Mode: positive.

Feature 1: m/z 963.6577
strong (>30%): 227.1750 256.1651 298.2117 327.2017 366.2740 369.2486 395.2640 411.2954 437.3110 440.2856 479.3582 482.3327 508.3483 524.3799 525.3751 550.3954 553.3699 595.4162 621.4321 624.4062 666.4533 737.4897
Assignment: Likely formula C24H43N5O5 ([2M+H]+, ion C48H87N10O10+). Class: Carboxylic acids and derivatives. Another ion of the same compound would help confirm this. tR 5.6 min.
Fragment ions: 227.1750: C12H23N2O2+ | 256.1651: C12H22N3O3+ | 298.2117: C15H28N3O3+ | 366.2740: C20H36N3O3+

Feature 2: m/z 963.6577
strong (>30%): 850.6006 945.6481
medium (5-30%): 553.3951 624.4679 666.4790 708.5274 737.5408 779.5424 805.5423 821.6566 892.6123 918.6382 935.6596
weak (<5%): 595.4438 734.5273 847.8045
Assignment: Likely formula C24H43N5O5 ([2M+H]+, ion C48H87N10O10+). Another ion of the same compound would help confirm this. tR 5.6 min.
Fragment ions: 821.6566: C44H85N8O6+ | 850.6006: C44H80N7O9+ | 892.6123: C46H82N7O10+ (loss of C2H5N3) | 918.6382: C47H84N9O9+ (loss of CH3NO) | 935.6596: C47H87N10O9+ (loss of CO) | 945.6481: C48H85N10O9+ (loss of H2O)

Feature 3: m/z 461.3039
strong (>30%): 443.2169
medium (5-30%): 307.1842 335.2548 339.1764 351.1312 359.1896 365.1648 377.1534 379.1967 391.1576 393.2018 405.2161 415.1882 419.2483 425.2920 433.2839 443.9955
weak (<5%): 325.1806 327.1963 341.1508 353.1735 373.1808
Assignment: Ion formula probably C31H41O3+. May be an in-source fragment. Some main peaks are unassigned, so the spectrum may be mixed. tR 5.6 min.

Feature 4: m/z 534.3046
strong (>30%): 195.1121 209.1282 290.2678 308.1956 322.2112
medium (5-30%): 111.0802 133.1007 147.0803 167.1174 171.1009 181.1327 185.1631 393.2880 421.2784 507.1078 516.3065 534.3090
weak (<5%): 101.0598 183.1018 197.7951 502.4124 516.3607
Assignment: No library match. No confident formula. By mass alone: 167.1174 C9H15N2O+, 133.1007 C10H13+, 111.0802 C7H11O+. tR 5.6 min.

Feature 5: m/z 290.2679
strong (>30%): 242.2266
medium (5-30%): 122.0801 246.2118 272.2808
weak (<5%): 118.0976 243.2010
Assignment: Ion formula probably C16H36NO3+. Some main peaks are unassigned, so the spectrum may be mixed. tR 5.7 min.

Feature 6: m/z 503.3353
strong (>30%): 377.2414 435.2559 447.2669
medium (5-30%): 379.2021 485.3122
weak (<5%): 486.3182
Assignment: The ion is C30H47O6+. A better scan would help confirm this. Some main peaks are unassigned, so the spectrum may be mixed. tR 5.7 min.

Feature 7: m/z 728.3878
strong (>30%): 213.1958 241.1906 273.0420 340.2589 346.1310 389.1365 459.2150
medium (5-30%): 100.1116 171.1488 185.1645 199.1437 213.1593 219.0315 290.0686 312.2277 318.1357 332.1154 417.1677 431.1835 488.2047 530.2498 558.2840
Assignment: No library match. No confident formula. By mass alone: 171.1488 C9H19N2O+, 100.1116 C6H14N+. tR 5.7 min.

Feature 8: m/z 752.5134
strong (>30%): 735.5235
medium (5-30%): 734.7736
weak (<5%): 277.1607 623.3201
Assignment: The ion is C38H74NO13+. A better scan would help confirm this. Some main peaks are unassigned, so the spectrum may be mixed. tR 5.7 min.

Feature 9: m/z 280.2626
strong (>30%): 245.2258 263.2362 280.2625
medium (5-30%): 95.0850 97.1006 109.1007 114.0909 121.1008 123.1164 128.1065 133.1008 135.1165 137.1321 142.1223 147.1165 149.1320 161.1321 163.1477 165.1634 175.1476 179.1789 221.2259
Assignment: Tentatively the lipid FA 18:2 amide (C18H33NO, [M+H]+). tR 5.7 min.
Fragment ions: 95.0850: C7H11+ | 97.1006: C7H13+ | 109.1007: C8H13+ | 114.0909: C6H12NO+ | 121.1008: C9H13+ | 123.1164: C9H15+ | 128.1065: C7H14NO+ | 133.1008: C10H13+ | 135.1165: C10H15+ | 137.1321: C10H17+ | 142.1223: C8H16NO+ | 147.1165: C11H15+ | 149.1320: C11H17+ | 163.1477: C12H19+ | 165.1634: C12H21+ | 179.1789: C13H23+ | 221.2259: C16H29+ (loss of C2H5NO) | 245.2258: C18H29+ (loss of H2O + NH3) | 263.2362: C18H31O+ (loss of NH3) | 280.2625: precursor

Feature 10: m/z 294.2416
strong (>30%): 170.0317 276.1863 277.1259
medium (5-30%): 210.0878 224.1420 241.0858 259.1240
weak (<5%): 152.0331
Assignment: The ion is C18H32NO2+. A better scan would help confirm this. Some main peaks are unassigned, so the spectrum may be mixed. tR 5.7 min.

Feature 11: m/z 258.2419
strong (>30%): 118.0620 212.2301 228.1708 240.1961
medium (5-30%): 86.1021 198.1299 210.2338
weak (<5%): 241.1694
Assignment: Ion formula probably C15H32NO2+. Some main peaks are unassigned, so the spectrum may be mixed. tR 5.8 min.

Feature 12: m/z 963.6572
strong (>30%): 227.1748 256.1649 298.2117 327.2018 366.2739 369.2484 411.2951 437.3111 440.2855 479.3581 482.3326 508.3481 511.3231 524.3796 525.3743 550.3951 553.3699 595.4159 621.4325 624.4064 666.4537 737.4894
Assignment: Likely formula C24H43N5O5 ([2M+H]+, ion C48H87N10O10+). Another ion of the same compound would help confirm this. tR 5.8 min.
Fragment ions: 227.1748: C12H23N2O2+ | 256.1649: C12H22N3O3+ | 298.2117: C15H28N3O3+ | 366.2739: C20H36N3O3+

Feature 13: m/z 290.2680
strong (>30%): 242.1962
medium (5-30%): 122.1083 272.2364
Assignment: Ion formula probably C16H36NO3+. A better scan would help confirm this. Some main peaks are unassigned, so the spectrum may be mixed. tR 5.8 min.

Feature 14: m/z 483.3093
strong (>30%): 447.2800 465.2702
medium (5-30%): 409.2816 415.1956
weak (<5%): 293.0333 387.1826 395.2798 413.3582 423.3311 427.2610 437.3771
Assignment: The ion is C30H43O5+. A better scan would help confirm this. Some main peaks are unassigned, so the spectrum may be mixed. tR 5.8 min.

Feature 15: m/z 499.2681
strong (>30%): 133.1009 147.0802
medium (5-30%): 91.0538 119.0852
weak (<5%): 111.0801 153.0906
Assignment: Ion formula probably C29H39O7+. tR 5.8 min.
Fragment ions: 91.0538: C7H7+ | 119.0852: C9H11+ | 133.1009: C10H13+ | 147.0802: C10H11O+ | 153.0906: C9H13O2+

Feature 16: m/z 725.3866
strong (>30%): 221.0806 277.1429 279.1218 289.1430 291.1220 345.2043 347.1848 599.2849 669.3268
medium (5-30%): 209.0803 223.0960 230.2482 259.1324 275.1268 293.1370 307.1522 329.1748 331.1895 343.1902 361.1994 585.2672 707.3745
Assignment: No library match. Candidate ion formulas, none certain: C41H57O11+ (97% of fragment height). If right, neutral C41H56O11, [M+H]+. Under C41H57O11+: fragments: 707.3745 C41H55O10+, 669.3268 C37H49O11+, 599.2849 C33H43O10+, 585.2672 C32H41O10+, 361.1994 C21H29O5+, 347.1848 C20H27O5+, 345.2043 C21H29O4+, 343.1902 C21H27O4+, 331.1895 C20H27O4+, 329.1748 C20H25O4+, 307.1522 C17H23O5+, 293.1370 C16H21O5+, 291.1220 C16H19O5+, 289.1430 C17H21O4+, 279.1218 C15H19O5+, 277.1429 C16H21O4+, 275.1268 C16H19O4+, 259.1324 C16H19O3+, 223.0960 C12H15O4+, 221.0806 C12H13O4+, 209.0803 C11H13O4+. Neutral losses: H2O to 707.3745, C4H8 to 669.3268. tR 5.9 min.

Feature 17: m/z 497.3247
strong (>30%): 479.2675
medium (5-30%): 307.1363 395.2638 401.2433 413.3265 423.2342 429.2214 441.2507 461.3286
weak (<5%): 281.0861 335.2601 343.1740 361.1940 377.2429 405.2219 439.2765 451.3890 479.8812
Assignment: The ion is C31H45O5+. A better scan would help confirm this. Some main peaks are unassigned, so the spectrum may be mixed. tR 5.9 min.

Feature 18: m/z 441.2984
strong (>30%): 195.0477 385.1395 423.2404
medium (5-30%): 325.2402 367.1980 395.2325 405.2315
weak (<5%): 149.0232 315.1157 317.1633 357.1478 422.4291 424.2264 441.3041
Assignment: The ion is C28H41O4+. A better scan would help confirm this. Some main peaks are unassigned, so the spectrum may be mixed. tR 6.0 min.

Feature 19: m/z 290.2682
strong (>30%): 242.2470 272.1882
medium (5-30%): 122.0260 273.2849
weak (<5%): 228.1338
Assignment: Ion formula probably C16H36NO3+. tR 6.0 min.
Chance of each structure for C16H32O3 [M+NH4]+: 16-hydroxypalmitic acid, O=C(O)CCCCCCCCCCCCCCCO: 9% | hydroxyhexadecanoate, CCCCCCCCCCCCCCC(O)C(=O)O: 5% | Hexadecanoic acid, 8-hydroxy-, (S)-, CCCCCCCCC(O)CCCCCCC(=O)O: 3% | something else: 83%
Fragment ions: 242.2470: C15H32NO+ (loss of CH4O2)

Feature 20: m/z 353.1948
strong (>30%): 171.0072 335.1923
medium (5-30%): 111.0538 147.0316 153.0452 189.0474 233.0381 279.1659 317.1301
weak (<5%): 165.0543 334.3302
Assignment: The ion is C19H29O6+. A better scan would help confirm this. Some main peaks are unassigned, so the spectrum may be mixed. tR 6.0 min.

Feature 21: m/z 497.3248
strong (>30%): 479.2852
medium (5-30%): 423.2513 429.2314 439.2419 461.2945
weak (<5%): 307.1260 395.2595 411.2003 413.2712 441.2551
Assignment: The ion is C31H45O5+. A better scan would help confirm this. Some main peaks are unassigned, so the spectrum may be mixed. tR 6.1 min.

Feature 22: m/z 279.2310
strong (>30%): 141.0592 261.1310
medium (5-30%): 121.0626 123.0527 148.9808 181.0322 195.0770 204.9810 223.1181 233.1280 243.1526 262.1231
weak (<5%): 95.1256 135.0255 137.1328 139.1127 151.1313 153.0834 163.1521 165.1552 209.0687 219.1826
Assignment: The ion is C18H31O2+. A better scan would help confirm this. Some main peaks are unassigned, so the spectrum may be mixed. tR 6.1 min.

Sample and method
Source given for the study: soil microbial community
Acquired on: LTQ Orbitrap Velos Pro
Preparation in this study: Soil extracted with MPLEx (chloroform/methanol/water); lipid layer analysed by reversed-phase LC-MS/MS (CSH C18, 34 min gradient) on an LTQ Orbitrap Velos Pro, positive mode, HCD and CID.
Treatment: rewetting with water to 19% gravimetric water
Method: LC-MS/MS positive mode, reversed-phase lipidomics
Material: arid grassland soil
Time: 30 min after wet-up
Study: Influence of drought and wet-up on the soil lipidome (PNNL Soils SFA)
